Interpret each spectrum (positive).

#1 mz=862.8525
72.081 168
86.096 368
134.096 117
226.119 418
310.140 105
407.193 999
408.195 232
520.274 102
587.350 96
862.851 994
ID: Low-mass fragments fit 134.096 C9H12N+, 86.096 C5H12N+, 72.081 C4H10N+. Often a marker: 86.096 (leucine or isoleucine immonium); isomers are possible. RT = 19.7 min

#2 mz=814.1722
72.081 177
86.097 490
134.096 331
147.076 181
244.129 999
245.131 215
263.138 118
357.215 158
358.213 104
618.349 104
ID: Low-mass fragments fit 147.076 C5H11N2O3+, 134.096 C9H12N+, 86.097 C5H12N+, 72.081 C4H10N+. Often a marker: 86.097 (leucine or isoleucine immonium); isomers are possible. RT = 20.7 min

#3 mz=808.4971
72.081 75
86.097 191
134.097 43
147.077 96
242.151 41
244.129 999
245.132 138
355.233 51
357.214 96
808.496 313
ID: Low-mass fragments fit 147.077 C5H11N2O3+, 86.097 C5H12N+, 72.081 C4H10N+. Often a marker: 86.097 (leucine or isoleucine immonium); isomers are possible. RT = 20.5 min

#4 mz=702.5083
280.263 824 C18H34NO+
281.267 152
294.279 999 C19H36NO+
295.283 224
297.242 31
308.295 93 C20H38NO+
311.258 240 C19H35O3+
312.261 50
325.273 190 C20H37O3+
326.277 38
ID: Tentatively CCCCCCC=CCCCCCCCC(=O)OCC(O)COP(=O)(O)OCCNC(=O)CCCCCCCC=CCCCCCCC or a related isomer (C38H72NO8P, [M+H]+). (p = 0.52). RT = 19.7 min.
Structure candidates for C38H72NO8P [M+H]+, most likely first: CCCCCCC=CCCCCCCCC(=O)OCC(O)COP(=O)(O)OCCNC(=O)CCCCCCCC=CCCCCCCC, p=0.36 | CCCCCCC=CCCCCCCCC(=O)NCCOP(=O)(O)OCC(O)COC(=O)CCCCCCCC=CCCCCCCC, p=0.23 | something else, p=0.41

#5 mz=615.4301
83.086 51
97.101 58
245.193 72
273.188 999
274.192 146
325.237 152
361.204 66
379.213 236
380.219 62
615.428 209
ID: Low-mass fragments fit 97.101 C7H13+, 83.086 C6H11+. RT = 18.6 min

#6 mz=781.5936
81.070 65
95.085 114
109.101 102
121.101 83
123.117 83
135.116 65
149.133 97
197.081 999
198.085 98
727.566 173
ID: Low-mass fragments fit 149.133 C11H17+, 135.116 C10H15+, 123.117 C9H15+, 121.101 C9H13+, 109.101 C8H13+, 95.085 C7H11+, 81.070 C6H9+. RT = 19.4 min

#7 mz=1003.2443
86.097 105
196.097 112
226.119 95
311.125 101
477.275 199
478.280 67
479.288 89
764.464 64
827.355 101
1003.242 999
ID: Low-mass fragments fit 86.097 C5H12N+. Often a marker: 86.097 (leucine or isoleucine immonium); isomers are possible. RT = 18.5 min

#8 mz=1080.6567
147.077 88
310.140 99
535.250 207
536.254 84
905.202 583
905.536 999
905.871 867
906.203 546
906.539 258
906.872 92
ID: Low-mass fragments fit 147.077 C5H11N2O3+. RT = 18.3 min

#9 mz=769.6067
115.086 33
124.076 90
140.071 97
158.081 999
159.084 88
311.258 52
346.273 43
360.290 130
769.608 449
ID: Low-mass fragments fit 158.081 C7H12NO3+, 124.076 C7H10NO+. RT = 20.1 min

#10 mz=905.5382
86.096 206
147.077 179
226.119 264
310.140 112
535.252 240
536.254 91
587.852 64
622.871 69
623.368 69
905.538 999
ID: Low-mass fragments fit 147.077 C5H11N2O3+, 86.096 C5H12N+. Often a marker: 86.096 (leucine or isoleucine immonium); isomers are possible. RT = 18.1 min

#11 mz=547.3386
162.100 32
243.063 82 C12H12NaO4+
257.079 45 C13H14NaO4+
272.104 32 C16H16O4+•
545.322 115
547.339 999 C33H48NaO5+ precursor
ID: Ion formula probably C33H48NaO5+. Another ion of the same compound would help confirm this. (p = 0.80). RT = 17.9 min

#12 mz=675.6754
97.101 76 C7H13+
268.263 665 C17H34NO+
269.266 89
280.263 157 C18H34NO+
282.279 113 C18H36NO+
294.279 66 C19H36NO+
311.258 270
321.316 66 C22H41O+
338.341 999 C22H44NO+
339.344 209
ID: Ion formula probably C44H87N2O2+. (p = 0.57). RT = 19.1 min

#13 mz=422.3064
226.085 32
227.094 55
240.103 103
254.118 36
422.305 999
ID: Ion formula probably C28H40NO2+. A better scan would help confirm this. RT = 20.0 min

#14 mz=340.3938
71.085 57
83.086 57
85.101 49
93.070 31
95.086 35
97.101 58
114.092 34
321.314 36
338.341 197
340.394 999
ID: Low-mass fragments fit 114.092 C6H12NO+, 97.101 C7H13+, 95.086 C7H11+, 93.070 C7H9+, 85.101 C6H13+, 83.086 C6H11+, 71.085 C5H11+. RT = 19.9 min

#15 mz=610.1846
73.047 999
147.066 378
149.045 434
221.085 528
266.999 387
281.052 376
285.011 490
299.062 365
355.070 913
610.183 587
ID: Low-mass fragments fit 147.066 C6H11O4+. RT = 22.8 min

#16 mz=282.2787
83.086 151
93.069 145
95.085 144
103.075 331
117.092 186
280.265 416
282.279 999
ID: Ion formula C18H36NO+; adduct and structure open. RT = 19.7 min

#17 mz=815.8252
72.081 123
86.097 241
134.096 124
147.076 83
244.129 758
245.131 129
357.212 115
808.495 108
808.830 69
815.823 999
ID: Low-mass fragments fit 147.076 C5H11N2O3+, 134.096 C9H12N+, 86.097 C5H12N+, 72.081 C4H10N+. Often a marker: 86.097 (leucine or isoleucine immonium); isomers are possible. RT = 20.6 min

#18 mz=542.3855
81.070 197 C6H9+
93.069 73
95.085 135 C7H11+
121.101 309 C9H13+
139.112 74 C9H15O+
147.117 99 C11H15+
197.080 999 C10H13O4+
198.083 77
237.112 185 C13H17O4+
525.356 112 C33H49O5+ loss of NH3
ID: Likely formula C33H48O5 ([M+NH4]+, ion C33H52NO5+). (p = 0.72). RT = 17.8 min

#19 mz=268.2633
81.069 98 C6H9+
83.086 139 C6H11+
85.102 80 C6H13+
97.065 86 C6H9O+
97.101 68 C7H13+
103.075 325
111.081 78 C7H11O+
117.091 163
121.101 68 C9H13+
268.264 999 C17H34NO+ precursor
ID: Ion formula probably C17H34NO+. (p = 0.54). RT = 19.2 min

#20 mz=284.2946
69.070 57 C5H9+
81.070 67 C6H9+
83.086 82 C6H11+
84.081 67 C5H10N+
95.086 59 C7H11+
97.101 77 C7H13+
121.101 61 C9H13+
233.227 103
251.237 89
284.294 999 C18H38NO+ precursor
ID: Likely formula C18H37NO ([M+H]+, ion C18H38NO+). (p = 0.70). RT = 18.9 min

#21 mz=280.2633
81.070 107 C6H9+
83.085 162 C6H11+
93.070 125 C7H9+
95.085 126 C7H11+
97.102 136 C7H13+
98.060 143 C5H8NO+
135.116 136 C10H15+
233.227 270 C17H29+ loss of CH5NO
251.237 228 C17H31O+ loss of CH3N
280.263 999 C18H34NO+ precursor
ID: Tentatively the lipid NAE 16:1 (C18H35NO2, [M+H-H2O]+). (p = 0.51). RT = 18.7 min

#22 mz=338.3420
71.085 76 C5H11+
83.085 241 C6H11+
88.076 142 C4H10NO+
93.070 82 C7H9+
95.086 119 C7H11+
97.101 227 C7H13+
100.076 90 C5H10NO+
303.306 78
321.316 182 C22H41O+ loss of NH3
338.342 999 C22H44NO+ precursor
ID: Tentatively the lipid FA 22:1 amide (C22H43NO, [M+H]+). (p = 0.53). RT = 20.3 min

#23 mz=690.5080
268.264 139 C17H34NO+
280.263 83 C18H34NO+
282.279 999 C18H36NO+
283.283 183
294.281 32
308.296 34
311.258 362 C19H35O3+
312.262 67
313.274 34
325.274 56 C20H37O3+
ID: Tentatively CCCCCCCC=CCCCCCCCC(=O)NCCOP(=O)(O)OCC(O)COC(=O)CCCCCCCCCCCCCC or a related isomer (C37H72NO8P, [M+H]+). Likely class: Glycerophospholipids. (p = 0.51). RT = 20.4 min.
Structure candidates for C37H72NO8P [M+H]+, most likely first: LNAPE 16:1/N-16:0, CCCCCCC=CCCCCCCCC(=O)OCC(O)COP(=O)(O)OCCNC(=O)CCCCCCCCCCCCCCC, p=0.15 | CCCCCCCC=CCCCCCCCC(=O)NCCOP(=O)(O)OCC(O)COC(=O)CCCCCCCCCCCCCC, p=0.06 | something else, p=0.79

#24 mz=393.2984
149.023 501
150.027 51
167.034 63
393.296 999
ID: Likely formula C22H42O4 ([M+Na]+, ion C22H42NaO4+). RT = 18.7 min

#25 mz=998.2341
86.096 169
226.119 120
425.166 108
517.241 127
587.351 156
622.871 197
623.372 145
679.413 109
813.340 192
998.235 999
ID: Low-mass fragments fit 86.096 C5H12N+. Often a marker: 86.096 (leucine or isoleucine immonium); isomers are possible. RT = 17.8 min

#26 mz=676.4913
254.249 75 C16H32NO+
268.263 999 C17H34NO+
269.267 163
280.264 245 C18H34NO+
281.267 49
282.279 714 C18H36NO+
283.283 123
294.279 61 C19H36NO+
311.257 60 C19H35O3+
533.456 51 C34H61O4+
ID: Likely the lipid PE 31:1 (C36H70NO8P, [M+H]+). (p = 0.83). RT = 19.8 min

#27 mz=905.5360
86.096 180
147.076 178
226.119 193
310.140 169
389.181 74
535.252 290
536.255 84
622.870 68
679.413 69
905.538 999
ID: Low-mass fragments fit 147.076 C5H11N2O3+, 86.096 C5H12N+. Often a marker: 86.096 (leucine or isoleucine immonium); isomers are possible. RT = 18.6 min

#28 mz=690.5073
268.263 113 C17H34NO+
269.267 33
280.263 81 C18H34NO+
281.264 23
282.278 999 C18H36NO+
283.282 175
294.278 33
296.296 97 C19H38NO+
297.298 24
311.258 81 C19H35O3+
ID: Tentatively CCCCCCCC=CCCCCCCCC(=O)NCCOP(=O)(O)OCC(O)COC(=O)CCCCCCCCCCCCCC or a related isomer (C37H72NO8P, [M+H]+). Likely class: Glycerophospholipids. (p = 0.51). RT = 22.1 min.
Structure candidates for C37H72NO8P [M+H]+, most likely first: LNAPE 16:1/N-16:0, CCCCCCC=CCCCCCCCC(=O)OCC(O)COP(=O)(O)OCCNC(=O)CCCCCCCCCCCCCCC, p=0.15 | CCCCCCCC=CCCCCCCCC(=O)NCCOP(=O)(O)OCC(O)COC(=O)CCCCCCCCCCCCCC, p=0.06 | something else, p=0.79

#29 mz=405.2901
167.060 96 C11H7N2+
169.077 55 C11H9N2+
182.084 51 C12H10N2+•
183.055 45 C11H7N2O+
185.070 91 C11H9N2O+
195.092 54 C13H11N2+
207.090 53
211.087 142 C13H11N2O+
223.085 139
405.289 999 C27H37N2O+ precursor
ID: Likely formula C27H36N2O ([M+H]+, ion C27H37N2O+). (p = 0.77). RT = 20.0 min

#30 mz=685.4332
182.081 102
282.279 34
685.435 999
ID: Ion formula probably C42H63NaO4P+. Another ion of the same compound would help confirm this. RT = 23.2 min

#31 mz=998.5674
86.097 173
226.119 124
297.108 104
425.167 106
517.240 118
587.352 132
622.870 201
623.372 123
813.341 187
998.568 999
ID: Low-mass fragments fit 86.097 C5H12N+. Often a marker: 86.097 (leucine or isoleucine immonium); isomers are possible. RT = 17.8 min

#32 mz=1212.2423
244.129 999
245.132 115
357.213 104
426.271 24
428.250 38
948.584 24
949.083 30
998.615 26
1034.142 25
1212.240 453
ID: Ion formula probably C59H48Cl2N7O18+. (p = 0.57). RT = 20.5 min

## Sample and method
Source: Pseudoalteromonas
Instrument: impact II
Preparation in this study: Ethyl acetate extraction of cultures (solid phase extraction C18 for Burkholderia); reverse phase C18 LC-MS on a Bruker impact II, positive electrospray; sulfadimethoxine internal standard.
Study design: Reference dataset of bacterial culture extracts contributed to the microbeMASST library. It includes Burkholderia thailandensis isolates grown in culture and Vibrio coralliilyticus and Pseudoalteromonas strains isolated from coral. Culture medium blanks are included.
Extract: dried (lyophilized) material
Material: bacterial culture from coral isolate
Repository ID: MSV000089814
